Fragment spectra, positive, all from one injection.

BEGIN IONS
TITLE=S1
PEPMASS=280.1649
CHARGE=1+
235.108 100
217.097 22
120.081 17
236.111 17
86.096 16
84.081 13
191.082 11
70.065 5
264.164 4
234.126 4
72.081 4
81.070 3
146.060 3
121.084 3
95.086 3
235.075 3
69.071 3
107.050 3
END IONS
Main product ions: 235.108 C12H15N2O3+, 217.097 C12H13N2O2+, 120.081 C8H10N+, 86.096 C5H12N+. Tentative composition C14H22N3O3+. tR 2.5 min.

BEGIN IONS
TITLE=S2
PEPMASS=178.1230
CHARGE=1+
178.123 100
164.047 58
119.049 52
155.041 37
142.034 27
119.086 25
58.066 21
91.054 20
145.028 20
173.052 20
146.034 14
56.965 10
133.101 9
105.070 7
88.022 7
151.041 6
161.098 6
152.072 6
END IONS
Fragment formulas: 119.086 C9H11+, 119.049 C8H7O+, 91.054 C7H7+, 58.066 C3H8N+. The ion is C11H16NO+. tR 2.5 min.

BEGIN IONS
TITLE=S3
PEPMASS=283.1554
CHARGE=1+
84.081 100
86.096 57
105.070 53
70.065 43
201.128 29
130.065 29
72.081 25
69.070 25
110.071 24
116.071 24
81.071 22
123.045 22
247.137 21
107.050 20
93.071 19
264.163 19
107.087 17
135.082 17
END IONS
Candidate ion formulas, none certain: C16H19N4O+ 0.16; C14H24N2O2P+ 0.11. Low-mass fragments fit 130.065 C9H8N+, 105.070 C8H9+, 86.096 C5H12N+, 84.081 C5H10N+, 70.065 C4H8N+. tR 2.5 min.

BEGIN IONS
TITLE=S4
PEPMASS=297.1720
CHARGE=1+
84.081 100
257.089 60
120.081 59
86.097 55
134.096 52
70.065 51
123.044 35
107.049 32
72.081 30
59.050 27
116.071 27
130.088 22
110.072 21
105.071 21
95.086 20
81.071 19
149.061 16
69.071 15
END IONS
Low-mass fragments fit 134.096 C9H12N+, 120.081 C8H10N+, 86.097 C5H12N+, 84.081 C5H10N+, 70.065 C4H8N+. tR 2.5 min.

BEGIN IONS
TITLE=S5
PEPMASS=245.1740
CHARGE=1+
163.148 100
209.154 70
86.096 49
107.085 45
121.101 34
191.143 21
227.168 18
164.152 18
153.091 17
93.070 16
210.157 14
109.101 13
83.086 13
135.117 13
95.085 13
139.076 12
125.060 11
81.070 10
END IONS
Neutral losses: 2 H2O to 209.154, 3 H2O to 191.143. Low-mass fragments fit 109.101 C8H13+, 95.085 C7H11+, 86.096 C5H12N+, 83.086 C6H11+, 81.070 C6H9+. tR 2.5 min.

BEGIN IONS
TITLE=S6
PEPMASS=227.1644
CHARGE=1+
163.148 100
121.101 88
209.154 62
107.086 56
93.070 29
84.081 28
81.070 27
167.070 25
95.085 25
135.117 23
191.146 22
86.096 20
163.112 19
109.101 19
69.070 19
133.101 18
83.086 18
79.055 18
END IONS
Neutral losses: H2O to 209.154, CH2O2 + H2O to 163.148. Low-mass fragments fit 163.148 C12H19+, 121.101 C9H13+, 107.086 C8H11+, 93.070 C7H9+, 81.070 C6H9+. tR 2.5 min.

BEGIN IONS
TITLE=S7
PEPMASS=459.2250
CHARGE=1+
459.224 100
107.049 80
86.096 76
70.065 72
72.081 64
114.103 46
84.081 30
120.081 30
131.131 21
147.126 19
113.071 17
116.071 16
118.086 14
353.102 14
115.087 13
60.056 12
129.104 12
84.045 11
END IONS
Low-mass fragments fit 120.081 C8H10N+, 86.096 C5H12N+, 84.081 C5H10N+, 72.081 C4H10N+, 70.065 C4H8N+. tR 2.5 min.

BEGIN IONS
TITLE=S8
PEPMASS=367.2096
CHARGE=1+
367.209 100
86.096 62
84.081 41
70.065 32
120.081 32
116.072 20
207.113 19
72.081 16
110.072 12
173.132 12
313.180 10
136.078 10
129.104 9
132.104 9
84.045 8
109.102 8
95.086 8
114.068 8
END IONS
Neutral losses: 3 H2O to 313.180. Low-mass fragments fit 120.081 C8H10N+, 86.096 C5H12N+, 84.081 C5H10N+, 72.081 C4H10N+, 70.065 C4H8N+. tR 2.5 min.

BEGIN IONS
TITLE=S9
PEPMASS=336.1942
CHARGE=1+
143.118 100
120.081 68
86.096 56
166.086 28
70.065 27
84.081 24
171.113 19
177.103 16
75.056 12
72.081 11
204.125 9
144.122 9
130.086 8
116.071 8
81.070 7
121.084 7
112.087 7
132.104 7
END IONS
Tentatively Gly-Leu-Phe, CC(C)CC(NC(=O)CN)C(=O)NC(Cc1ccccc1)C(=O)O or a related isomer (C17H25N3O4, [M+H]+). tR 2.5 min.
Structure candidates for C17H25N3O4 [M+H]+, most likely first: Gly-Leu-Phe, CC(C)CC(NC(=O)CN)C(=O)NC(Cc1ccccc1)C(=O)O 0.29; Gly-Phe-Leu, CC(C)CC(NC(=O)C(Cc1ccccc1)NC(=O)CN)C(=O)O 0.05; Gly-Phe-Ile, CCC(C)C(NC(=O)C(Cc1ccccc1)NC(=O)CN)C(=O)O 0.05; Gly-Ile-Phe, CCC(C)C(NC(=O)CN)C(=O)NC(Cc1ccccc1)C(=O)O 0.05; none of these 0.56

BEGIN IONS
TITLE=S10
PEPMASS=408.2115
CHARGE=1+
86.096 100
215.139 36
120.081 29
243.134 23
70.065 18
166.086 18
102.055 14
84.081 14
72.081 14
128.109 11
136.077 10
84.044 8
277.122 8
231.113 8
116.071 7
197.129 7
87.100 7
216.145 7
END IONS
Tentatively Ile-Glu-Phe, CCC(C)C(N)C(=O)NC(CCC(=O)O)C(=O)NC(Cc1ccccc1)C(=O)O or a related isomer (C20H29N3O6, [M+H]+). tR 2.5 min.
Structure candidates for C20H29N3O6 [M+H]+, most likely first: Ile-Glu-Phe, CCC(C)C(N)C(=O)NC(CCC(=O)O)C(=O)NC(Cc1ccccc1)C(=O)O 0.34; Leu-Glu-Phe, CC(C)CC(N)C(=O)NC(CCC(=O)O)C(=O)NC(Cc1ccccc1)C(=O)O 0.09; Glu-Ile-Phe, CCC(C)C(NC(=O)C(N)CCC(=O)O)C(=O)NC(Cc1ccccc1)C(=O)O 0.04; none of these 0.53

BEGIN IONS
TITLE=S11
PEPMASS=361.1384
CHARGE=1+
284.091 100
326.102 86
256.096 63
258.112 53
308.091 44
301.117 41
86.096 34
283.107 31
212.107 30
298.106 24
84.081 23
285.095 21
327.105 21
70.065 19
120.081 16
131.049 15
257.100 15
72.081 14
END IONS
Tentative composition C18H21N2O6+. The call may need more than this one scan. tR 2.6 min.

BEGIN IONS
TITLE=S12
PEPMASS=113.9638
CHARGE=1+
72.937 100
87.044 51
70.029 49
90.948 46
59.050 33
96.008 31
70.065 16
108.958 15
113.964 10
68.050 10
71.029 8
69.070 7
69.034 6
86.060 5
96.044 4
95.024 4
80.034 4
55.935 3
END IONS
Reads as iron adduct ion (FeC2H4NO+). tR 2.6 min.

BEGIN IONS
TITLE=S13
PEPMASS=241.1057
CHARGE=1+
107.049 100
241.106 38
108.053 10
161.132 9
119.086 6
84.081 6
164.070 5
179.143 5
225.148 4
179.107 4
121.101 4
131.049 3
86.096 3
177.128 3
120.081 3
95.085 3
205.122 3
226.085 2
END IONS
Tentative composition C10H18NaO5+. A better scan would help confirm this. tR 2.6 min.

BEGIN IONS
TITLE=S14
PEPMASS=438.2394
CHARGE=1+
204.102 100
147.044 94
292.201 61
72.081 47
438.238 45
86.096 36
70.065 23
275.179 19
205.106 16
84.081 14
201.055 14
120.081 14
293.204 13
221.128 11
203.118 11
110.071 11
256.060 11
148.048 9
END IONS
Fragment formulas: 204.102 C12H14NO2+, 147.044 C9H7O2+. Tentatively Dicoumaroyl Spermidine, O=C(C=Cc1ccc(O)cc1)NCCCCNCCCNC(=O)C=Cc1ccc(O)cc1 or a related isomer (C25H31N3O4, [M+H]+). tR 2.6 min.
Structure candidates for C25H31N3O4 [M+H]+, most likely first: Dicoumaroyl Spermidine, O=C(C=Cc1ccc(O)cc1)NCCCCNCCCNC(=O)C=Cc1ccc(O)cc1 0.50; O=C1CC(c2ccc(O)cc2)NCCCN(C(=O)C=Cc2ccc(O)cc2)CCCCN1 0.09; O=C1CC(c2ccc(O)cc2)NCCCCN(C(=O)C=Cc2ccc(O)cc2)CCCN1 (in silico) 0.03; none of these 0.38

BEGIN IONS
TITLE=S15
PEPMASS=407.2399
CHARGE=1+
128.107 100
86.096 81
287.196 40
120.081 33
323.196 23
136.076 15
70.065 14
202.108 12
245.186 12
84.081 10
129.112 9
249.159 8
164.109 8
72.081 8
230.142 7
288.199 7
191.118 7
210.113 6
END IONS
Neutral losses: C6H10O5 to 245.186. Low-mass fragments fit 120.081 C8H10N+, 86.096 C5H12N+, 84.081 C5H10N+, 72.081 C4H10N+, 70.065 C4H8N+. tR 2.6 min.

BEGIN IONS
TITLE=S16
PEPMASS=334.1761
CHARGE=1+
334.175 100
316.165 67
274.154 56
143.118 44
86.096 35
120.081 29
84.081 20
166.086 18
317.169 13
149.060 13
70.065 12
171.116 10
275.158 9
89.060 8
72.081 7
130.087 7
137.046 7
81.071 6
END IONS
C17H24N3O4+; most likely C17H23N3O4 as [M+H]+. No structure assigned. A better scan would help confirm this. tR 2.6 min.

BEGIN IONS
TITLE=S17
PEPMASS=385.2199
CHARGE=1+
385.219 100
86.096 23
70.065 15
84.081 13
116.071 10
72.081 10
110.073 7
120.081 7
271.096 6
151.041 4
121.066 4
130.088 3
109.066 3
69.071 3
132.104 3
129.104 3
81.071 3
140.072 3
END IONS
Low-mass fragments fit 116.071 C5H10NO2+, 86.096 C5H12N+, 84.081 C5H10N+, 72.081 C4H10N+, 70.065 C4H8N+. tR 2.6 min.

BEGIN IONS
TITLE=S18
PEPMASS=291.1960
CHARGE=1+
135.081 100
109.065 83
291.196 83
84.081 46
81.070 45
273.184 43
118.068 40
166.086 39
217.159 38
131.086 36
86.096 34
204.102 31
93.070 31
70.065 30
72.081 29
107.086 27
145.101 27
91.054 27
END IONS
Neutral losses: H2O to 273.184. Low-mass fragments fit 131.086 C10H11+, 93.070 C7H9+, 86.096 C5H12N+, 84.081 C5H10N+, 81.070 C6H9+. tR 2.6 min.

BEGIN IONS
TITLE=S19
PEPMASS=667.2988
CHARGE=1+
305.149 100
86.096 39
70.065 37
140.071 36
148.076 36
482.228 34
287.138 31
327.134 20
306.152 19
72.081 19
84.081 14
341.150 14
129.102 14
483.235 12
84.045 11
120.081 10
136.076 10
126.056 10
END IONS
Fragment formulas: 305.149 C16H21N2O4+, 86.096 C5H12N+. Tentative composition C34H43N4O10+. tR 2.6 min.

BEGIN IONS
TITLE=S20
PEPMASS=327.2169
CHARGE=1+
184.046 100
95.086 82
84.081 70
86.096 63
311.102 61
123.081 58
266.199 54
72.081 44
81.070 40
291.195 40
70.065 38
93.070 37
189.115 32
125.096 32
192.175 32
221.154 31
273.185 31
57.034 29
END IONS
Neutral losses: 2 H2O to 291.195, 3 H2O to 273.185. Low-mass fragments fit 95.086 C7H11+, 86.096 C5H12N+, 84.081 C5H10N+, 81.070 C6H9+, 72.081 C4H10N+. tR 2.7 min.

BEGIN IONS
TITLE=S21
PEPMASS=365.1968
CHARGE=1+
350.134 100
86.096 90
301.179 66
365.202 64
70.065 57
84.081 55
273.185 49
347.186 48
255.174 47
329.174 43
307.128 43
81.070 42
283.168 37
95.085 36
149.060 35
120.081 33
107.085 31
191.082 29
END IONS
Neutral losses: H2O to 347.186, 2 H2O to 329.174. Low-mass fragments fit 95.085 C7H11+, 86.096 C5H12N+, 84.081 C5H10N+, 81.070 C6H9+, 70.065 C4H8N+. tR 2.7 min.

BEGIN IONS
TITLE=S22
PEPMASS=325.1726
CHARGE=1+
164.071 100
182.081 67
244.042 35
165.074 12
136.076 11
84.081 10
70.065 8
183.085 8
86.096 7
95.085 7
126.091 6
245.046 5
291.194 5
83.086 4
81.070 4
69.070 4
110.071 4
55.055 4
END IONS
Low-mass fragments fit 95.085 C7H11+, 86.096 C5H12N+, 84.081 C5H10N+, 70.065 C4H8N+. tR 2.7 min.

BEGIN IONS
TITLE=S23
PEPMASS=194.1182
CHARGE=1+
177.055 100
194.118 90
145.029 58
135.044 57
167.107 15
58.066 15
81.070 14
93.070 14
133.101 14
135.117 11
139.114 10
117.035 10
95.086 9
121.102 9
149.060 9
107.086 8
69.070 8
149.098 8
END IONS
Assigned ions: 167.107 C10H15O2+, 135.044 C8H7O2+, 58.066 C3H8N+. Tentative composition C11H16NO2+. tR 2.7 min.

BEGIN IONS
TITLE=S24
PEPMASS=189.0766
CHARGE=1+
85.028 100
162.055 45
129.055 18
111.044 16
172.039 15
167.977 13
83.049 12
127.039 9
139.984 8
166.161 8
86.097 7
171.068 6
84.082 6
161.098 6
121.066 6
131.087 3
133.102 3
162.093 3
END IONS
Fragment formulas: 129.055 C6H9O3+, 111.044 C6H7O2+, 85.028 C4H5O2+, 83.049 C5H7O+. Tentative composition C8H13O5+. tR 2.7 min.
Structure candidates for C8H14O6 [M+H-H2O]+, most likely first: 2-O-acetyl-rhamnose, CC(=O)OC1C(O)OC(C)C(O)C1O 0.14; none of these 0.86

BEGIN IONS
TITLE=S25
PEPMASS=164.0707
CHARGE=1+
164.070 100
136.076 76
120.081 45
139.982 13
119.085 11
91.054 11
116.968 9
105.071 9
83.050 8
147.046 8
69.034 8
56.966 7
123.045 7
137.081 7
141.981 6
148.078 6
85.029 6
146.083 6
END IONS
Fragment formulas: 136.076 C8H10NO+, 120.081 C8H10N+, 91.054 C7H7+. Tentatively Tyrosine, NC(Cc1ccc(O)cc1)C(=O)O or a related isomer (C9H11NO3, [M+H-H2O]+). tR 2.7 min.
Structure candidates for C9H11NO3 [M+H-H2O]+, most likely first: Tyrosine, NC(Cc1ccc(O)cc1)C(=O)O 0.07; 3-Hydroxyphenylalanine, NC(Cc1cccc(O)c1)C(=O)O 0.03; none of these 0.90

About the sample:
Sample origin: Mus musculus
Instrument: Q-Exactive
Preparation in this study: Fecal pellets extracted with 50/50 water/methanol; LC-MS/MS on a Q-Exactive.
Sample metadata: cage: 9; dose: 4 weeks; treatment: intermittent hypoxia (IHH); setting: In chamber; medium: high-fat diet; time: collection 1; extract: 50/50 water/methanol; genotype: LDLR knockout; latitude and longitude as deposited: 32.84 N, 117.26 W; material: feces
Title: Mouse Fecal Metabolites
